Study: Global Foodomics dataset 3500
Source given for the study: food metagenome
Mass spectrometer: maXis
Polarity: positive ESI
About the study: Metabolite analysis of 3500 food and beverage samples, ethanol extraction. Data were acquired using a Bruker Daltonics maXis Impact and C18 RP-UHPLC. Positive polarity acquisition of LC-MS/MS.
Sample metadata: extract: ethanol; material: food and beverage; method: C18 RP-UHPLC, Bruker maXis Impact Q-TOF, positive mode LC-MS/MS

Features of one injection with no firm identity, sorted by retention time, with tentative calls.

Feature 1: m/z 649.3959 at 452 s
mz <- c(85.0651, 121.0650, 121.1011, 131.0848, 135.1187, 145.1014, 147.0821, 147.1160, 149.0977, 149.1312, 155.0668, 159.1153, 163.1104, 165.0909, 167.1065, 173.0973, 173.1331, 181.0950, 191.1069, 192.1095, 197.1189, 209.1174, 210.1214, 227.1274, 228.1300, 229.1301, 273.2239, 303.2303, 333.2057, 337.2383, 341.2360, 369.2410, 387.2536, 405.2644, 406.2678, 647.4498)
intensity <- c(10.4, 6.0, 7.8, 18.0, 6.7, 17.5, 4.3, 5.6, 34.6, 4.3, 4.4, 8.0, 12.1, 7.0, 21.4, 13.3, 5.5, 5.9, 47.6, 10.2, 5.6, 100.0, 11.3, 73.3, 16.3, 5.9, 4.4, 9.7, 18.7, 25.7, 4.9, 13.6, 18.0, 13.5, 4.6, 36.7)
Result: By mass alone: 145.1014 C11H13+, 121.1011 C9H13+, 121.0650 C8H9O+, 85.0651 C5H9O+.

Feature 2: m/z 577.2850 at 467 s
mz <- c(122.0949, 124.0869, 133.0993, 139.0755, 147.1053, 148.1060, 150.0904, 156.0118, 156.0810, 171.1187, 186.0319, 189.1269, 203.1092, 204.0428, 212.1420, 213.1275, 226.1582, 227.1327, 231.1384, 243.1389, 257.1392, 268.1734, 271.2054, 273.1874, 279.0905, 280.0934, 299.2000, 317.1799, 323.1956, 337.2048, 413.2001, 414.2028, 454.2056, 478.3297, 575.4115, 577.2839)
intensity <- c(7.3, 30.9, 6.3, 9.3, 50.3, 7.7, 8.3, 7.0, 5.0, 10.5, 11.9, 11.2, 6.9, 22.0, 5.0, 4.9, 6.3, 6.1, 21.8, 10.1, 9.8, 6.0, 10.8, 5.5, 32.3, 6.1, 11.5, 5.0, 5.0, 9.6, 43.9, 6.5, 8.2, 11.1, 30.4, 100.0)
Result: By mass alone: 156.0810 C11H10N+, 139.0755 C8H11O2+, 124.0869 C6H10N3+.

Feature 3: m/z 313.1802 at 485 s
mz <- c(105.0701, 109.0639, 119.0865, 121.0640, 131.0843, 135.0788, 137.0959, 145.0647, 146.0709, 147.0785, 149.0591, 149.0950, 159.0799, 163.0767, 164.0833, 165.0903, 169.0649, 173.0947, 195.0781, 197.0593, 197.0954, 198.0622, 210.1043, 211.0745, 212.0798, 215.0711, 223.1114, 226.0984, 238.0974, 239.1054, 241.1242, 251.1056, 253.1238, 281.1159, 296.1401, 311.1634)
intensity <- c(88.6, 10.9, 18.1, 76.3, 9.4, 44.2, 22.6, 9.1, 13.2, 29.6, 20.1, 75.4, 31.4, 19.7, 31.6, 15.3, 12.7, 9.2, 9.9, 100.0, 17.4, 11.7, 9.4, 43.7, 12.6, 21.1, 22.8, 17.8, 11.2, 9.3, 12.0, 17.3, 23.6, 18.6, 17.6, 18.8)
assignment <- c("C8H9+", "C7H9O+", NA, "C8H9O+ (loss of C12H16O2)", NA, NA, "C9H13O+ (loss of C11H12O2)", "C10H9O+ (loss of C10H16O2)", NA, NA, "C9H9O2+ (loss of C11H16O)", "C10H13O+ (loss of C10H12O2)", "C11H11O+ (loss of C9H14O2)", NA, "C10H12O2+•", "C10H13O2+ (loss of C10H12O)", "C12H9O+ (loss of C8H16O2)", NA, NA, "C13H9O2+ (loss of C7H16O)", "C14H13O+ (loss of C6H12O2)", NA, NA, "C14H11O2+ (loss of C6H14O)", NA, "C13H11O3+ (loss of C7H14)", "C16H15O+ (loss of C4H10O2)", "C15H14O2+•", NA, NA, NA, "C17H15O2+ (loss of C3H10O)", NA, NA, NA, NA)
Result: Likely formula C20H24O3 ([M+H]+, ion C20H25O3+).

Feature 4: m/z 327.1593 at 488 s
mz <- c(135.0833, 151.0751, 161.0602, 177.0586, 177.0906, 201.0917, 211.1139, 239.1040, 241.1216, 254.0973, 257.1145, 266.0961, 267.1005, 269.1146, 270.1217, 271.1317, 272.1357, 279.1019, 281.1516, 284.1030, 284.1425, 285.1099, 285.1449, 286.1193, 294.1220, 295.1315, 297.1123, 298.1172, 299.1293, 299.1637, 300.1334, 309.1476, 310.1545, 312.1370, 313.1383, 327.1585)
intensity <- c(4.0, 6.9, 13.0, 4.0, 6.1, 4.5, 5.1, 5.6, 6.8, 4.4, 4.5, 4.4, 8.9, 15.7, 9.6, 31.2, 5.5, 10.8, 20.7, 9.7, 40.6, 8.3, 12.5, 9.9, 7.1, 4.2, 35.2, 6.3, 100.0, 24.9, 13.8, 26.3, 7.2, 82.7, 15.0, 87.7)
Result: Ion formula probably C20H23O4+. The call may need more than this one scan.

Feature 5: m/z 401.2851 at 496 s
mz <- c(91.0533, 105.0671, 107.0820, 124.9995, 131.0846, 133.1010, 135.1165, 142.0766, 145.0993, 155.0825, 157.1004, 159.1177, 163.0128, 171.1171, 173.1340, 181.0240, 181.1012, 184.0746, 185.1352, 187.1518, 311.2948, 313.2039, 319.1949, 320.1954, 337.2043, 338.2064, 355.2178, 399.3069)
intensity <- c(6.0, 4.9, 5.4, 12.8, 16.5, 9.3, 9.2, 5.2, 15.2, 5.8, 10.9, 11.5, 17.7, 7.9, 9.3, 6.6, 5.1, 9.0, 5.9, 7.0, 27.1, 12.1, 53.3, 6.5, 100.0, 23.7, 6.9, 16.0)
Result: Ion formula probably C21H41N2O3S+. A better scan would help confirm this.

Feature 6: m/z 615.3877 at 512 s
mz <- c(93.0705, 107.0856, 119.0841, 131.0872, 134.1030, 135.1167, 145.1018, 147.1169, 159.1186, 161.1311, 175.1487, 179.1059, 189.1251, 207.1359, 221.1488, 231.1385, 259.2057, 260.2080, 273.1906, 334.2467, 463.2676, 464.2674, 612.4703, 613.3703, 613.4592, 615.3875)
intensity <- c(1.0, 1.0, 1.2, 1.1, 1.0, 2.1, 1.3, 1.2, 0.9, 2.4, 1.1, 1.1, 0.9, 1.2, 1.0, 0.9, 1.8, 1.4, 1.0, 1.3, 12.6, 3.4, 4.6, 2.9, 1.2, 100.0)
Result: By mass alone: 147.1169 C11H15+, 135.1167 C10H15+, 107.0856 C8H11+.

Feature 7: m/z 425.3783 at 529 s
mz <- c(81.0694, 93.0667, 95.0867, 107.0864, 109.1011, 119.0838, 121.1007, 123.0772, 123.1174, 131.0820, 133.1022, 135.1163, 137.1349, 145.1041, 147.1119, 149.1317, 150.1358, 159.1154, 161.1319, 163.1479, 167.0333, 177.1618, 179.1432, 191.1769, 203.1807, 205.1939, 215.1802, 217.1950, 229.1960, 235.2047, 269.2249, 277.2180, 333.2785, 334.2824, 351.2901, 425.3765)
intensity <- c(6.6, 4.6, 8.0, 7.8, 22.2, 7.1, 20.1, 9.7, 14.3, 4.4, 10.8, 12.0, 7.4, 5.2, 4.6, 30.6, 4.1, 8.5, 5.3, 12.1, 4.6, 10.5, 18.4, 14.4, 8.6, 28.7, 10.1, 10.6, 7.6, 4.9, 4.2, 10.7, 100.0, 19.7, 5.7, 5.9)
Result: Ion formula probably C30H49O+. Another ion of the same compound would help confirm this.

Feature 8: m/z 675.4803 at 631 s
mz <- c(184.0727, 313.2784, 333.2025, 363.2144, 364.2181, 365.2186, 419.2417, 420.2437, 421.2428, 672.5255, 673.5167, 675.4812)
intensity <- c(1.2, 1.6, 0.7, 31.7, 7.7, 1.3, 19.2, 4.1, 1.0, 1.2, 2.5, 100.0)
assignment <- c(NA, NA, NA, "C19H32NaO5+", NA, NA, NA, NA, NA, NA, NA, "precursor")
Result: Likely formula C38H68O8 ([M+Na]+, ion C38H68NaO8+).

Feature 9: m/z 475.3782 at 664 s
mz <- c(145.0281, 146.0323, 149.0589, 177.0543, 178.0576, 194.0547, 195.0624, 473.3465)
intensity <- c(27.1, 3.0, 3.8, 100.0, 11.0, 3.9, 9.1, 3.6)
assignment <- c("C9H5O2+", NA, NA, "C10H9O3+", NA, NA, NA, NA)
Result: Tentatively icosyl (E)-3-(4-hydroxy-3-methoxyphenyl)prop-2-enoate, CCCCCCCCCCCCCCCCCCCCOC(=O)C=Cc1ccc(O)c(OC)c1 or a related isomer (C30H50O4, [M+H]+).
Ranked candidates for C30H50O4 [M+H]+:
- icosyl (E)-3-(4-hydroxy-3-methoxyphenyl)prop-2-enoate, CCCCCCCCCCCCCCCCCCCCOC(=O)C=Cc1ccc(O)c(OC)c1 65%
- not listed 35%

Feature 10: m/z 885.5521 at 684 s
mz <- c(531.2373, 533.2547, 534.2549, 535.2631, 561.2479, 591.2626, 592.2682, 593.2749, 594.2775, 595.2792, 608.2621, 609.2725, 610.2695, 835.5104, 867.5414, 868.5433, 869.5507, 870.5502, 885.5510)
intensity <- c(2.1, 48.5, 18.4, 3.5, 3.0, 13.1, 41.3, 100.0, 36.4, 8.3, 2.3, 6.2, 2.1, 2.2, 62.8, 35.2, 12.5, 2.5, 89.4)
assignment <- c(NA, "C33H33N4O3+", "C39H34O2+•", NA, NA, "C37H37NO6+•", "C37H38NO6+", "C35H37N4O5+", NA, NA, NA, NA, NA, NA, "C55H71N4O5+ (loss of H2O)", NA, NA, NA, "precursor")
Result: Ion formula probably C55H73N4O6+. The call may need more than this one scan.

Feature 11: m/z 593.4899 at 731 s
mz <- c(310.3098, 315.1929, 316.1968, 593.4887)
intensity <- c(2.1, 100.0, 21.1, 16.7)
assignment <- c(NA, "C18H28NaO3+", NA, "precursor")
Result: Ion formula probably C38H66NaO3+.

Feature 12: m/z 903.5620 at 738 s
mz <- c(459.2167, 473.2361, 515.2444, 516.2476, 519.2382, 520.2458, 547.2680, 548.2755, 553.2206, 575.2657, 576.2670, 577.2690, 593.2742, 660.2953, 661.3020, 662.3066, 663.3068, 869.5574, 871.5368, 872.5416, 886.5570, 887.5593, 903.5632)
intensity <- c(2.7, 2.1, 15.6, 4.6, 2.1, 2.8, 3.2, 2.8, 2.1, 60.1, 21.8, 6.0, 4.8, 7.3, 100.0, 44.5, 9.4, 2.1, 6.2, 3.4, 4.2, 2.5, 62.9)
assignment <- c(NA, NA, "C33H31N4O2+", NA, NA, NA, NA, NA, NA, "C35H35N4O4+", NA, NA, "C35H37N4O5+", "C41H42NO7+", "C39H41N4O6+", NA, NA, NA, "C54H71N4O6+ (loss of CH4O)", NA, NA, NA, "precursor")
Result: Ion formula probably C55H75N4O7+. The call may need more than this one scan.

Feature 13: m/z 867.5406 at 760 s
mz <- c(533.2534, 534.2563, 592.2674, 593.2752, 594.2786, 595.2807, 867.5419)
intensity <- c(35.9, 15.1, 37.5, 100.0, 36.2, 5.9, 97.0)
assignment <- c("C33H33N4O3+", NA, "C35H36N4O5+•", "C35H37N4O5+", NA, NA, "precursor")
Result: Ion formula probably C55H71N4O5+.
